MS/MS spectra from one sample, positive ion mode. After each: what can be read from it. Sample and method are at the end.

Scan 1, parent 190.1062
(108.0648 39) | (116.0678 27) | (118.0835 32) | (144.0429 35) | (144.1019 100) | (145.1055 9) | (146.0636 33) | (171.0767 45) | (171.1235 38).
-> Ion formula probably C8H16NO4+. Much of the strong signal is not assigned to this ion. Eluted at 141 s.

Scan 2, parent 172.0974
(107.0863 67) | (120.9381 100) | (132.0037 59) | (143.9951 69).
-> Ion formula probably C8H14NO3+. Another ion of the same compound would help confirm this. Much of the strong signal is not assigned to this ion. Eluted at 138 s.

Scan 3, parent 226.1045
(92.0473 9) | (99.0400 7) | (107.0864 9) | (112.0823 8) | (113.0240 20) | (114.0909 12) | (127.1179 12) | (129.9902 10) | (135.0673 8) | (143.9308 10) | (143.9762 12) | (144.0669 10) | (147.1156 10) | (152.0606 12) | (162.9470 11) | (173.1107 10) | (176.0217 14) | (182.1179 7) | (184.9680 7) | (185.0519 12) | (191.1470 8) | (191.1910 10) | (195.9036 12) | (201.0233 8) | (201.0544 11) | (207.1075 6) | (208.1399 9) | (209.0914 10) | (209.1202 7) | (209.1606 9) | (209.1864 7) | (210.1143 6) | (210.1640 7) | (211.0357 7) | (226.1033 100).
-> Ion formula probably C9H17NNaO4+. Another ion of the same compound would help confirm this. Eluted at 169 s.

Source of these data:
Source: Homo sapiens
Mass spectrometer: maXis
Preparation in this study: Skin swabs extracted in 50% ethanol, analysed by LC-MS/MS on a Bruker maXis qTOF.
Sample metadata: material: facial skin swab; time: day 5
Data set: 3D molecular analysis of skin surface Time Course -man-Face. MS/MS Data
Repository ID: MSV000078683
